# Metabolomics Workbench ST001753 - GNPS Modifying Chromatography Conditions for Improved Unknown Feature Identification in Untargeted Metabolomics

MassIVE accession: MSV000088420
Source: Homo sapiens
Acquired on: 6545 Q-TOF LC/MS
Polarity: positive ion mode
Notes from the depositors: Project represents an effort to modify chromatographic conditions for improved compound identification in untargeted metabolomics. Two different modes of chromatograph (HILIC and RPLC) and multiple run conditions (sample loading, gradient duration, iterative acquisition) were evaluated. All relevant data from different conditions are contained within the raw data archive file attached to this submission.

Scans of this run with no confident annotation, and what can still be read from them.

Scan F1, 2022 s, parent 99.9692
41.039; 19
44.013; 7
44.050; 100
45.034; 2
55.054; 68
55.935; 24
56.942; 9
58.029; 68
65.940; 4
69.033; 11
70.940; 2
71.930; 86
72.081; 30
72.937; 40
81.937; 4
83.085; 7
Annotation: Formula: undetermined. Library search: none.

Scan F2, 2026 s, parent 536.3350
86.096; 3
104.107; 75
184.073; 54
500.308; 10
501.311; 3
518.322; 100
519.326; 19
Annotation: Neutral losses: H2O to 518.322. C26H51NO8P+; most likely C26H50NO8P as [M+H]+. No structure assigned. Class: Glycerophospholipids. Estimated probability 0.81.

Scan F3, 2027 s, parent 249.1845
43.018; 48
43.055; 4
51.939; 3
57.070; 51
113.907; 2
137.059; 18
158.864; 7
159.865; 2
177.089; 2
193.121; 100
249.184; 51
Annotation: Neutral losses: C4H8 to 193.121. [M+H]+ of C16H24O2, probably 3',5'-Bis(tert-butyl)-4'-hydroxyacetophenone, CC(=O)c1cc(C(C)(C)C)c(O)c(C(C)(C)C)c1. Estimated probability 0.80.
Chance of each structure for C16H24O2 [M+H]+: 3',5'-Bis(tert-butyl)-4'-hydroxyacetophenone, CC(=O)c1cc(C(C)(C)C)c(O)c(C(C)(C)C)c1 (0.80); 1-(2,3-ditert-butyl-4-hydroxyphenyl)ethanone, CC(=O)c1ccc(O)c(C(C)(C)C)c1C(C)(C)C (0.03); none of these (0.17)

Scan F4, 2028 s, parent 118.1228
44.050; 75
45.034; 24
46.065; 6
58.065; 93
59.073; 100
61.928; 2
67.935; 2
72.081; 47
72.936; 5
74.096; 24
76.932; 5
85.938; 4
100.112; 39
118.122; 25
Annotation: Neutral losses: H2O to 100.112, C2H6O to 72.081. [M+H]+ of C6H15NO, probably N,N-Diethylethanolamine, CCN(CC)CCO. Class: Organonitrogen compounds. Estimated probability 0.80.
Chance of each structure for C6H15NO [M+H]+: N,N-Diethylethanolamine, CCN(CC)CCO (0.80); none of these (0.20)

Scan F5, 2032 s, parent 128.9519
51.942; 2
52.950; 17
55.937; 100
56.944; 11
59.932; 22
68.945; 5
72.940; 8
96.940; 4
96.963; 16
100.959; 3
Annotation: Likely inorganic or metal-containing ion. Estimated probability 0.80.

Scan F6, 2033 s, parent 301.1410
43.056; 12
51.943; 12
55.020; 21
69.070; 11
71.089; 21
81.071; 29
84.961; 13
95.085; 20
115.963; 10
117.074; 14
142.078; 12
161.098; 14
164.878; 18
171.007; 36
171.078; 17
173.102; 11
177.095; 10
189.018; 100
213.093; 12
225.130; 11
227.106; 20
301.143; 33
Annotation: Ion formula probably C16H22NaO4+. Much of the strong signal is not assigned to this ion.

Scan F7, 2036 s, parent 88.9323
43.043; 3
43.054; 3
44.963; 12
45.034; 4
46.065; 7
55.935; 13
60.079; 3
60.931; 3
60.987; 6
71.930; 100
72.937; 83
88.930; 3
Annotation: Likely inorganic or metal-containing ion. Estimated probability 0.80.

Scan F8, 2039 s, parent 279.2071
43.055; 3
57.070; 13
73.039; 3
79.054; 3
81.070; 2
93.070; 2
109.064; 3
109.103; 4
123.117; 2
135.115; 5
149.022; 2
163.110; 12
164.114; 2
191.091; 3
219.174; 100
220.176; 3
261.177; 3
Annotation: C16H27N2O2+; most likely C16H26N2O2 as [M+H]+. No structure assigned. Class: Benzene and substituted derivatives. Estimated probability 0.75.
Chance of each structure for C16H26N2O2 [M+H]+: CN(Cc1cc(C(C)(C)C)c(O)c(C(C)(C)C)c1)N=O (in silico) (0.14); (3,5-ditert-butyl-4-hydroxyphenyl)methylurea, CC(C)(C)c1cc(CNC(N)=O)cc(C(C)(C)C)c1O (0.11); none of these (0.75)
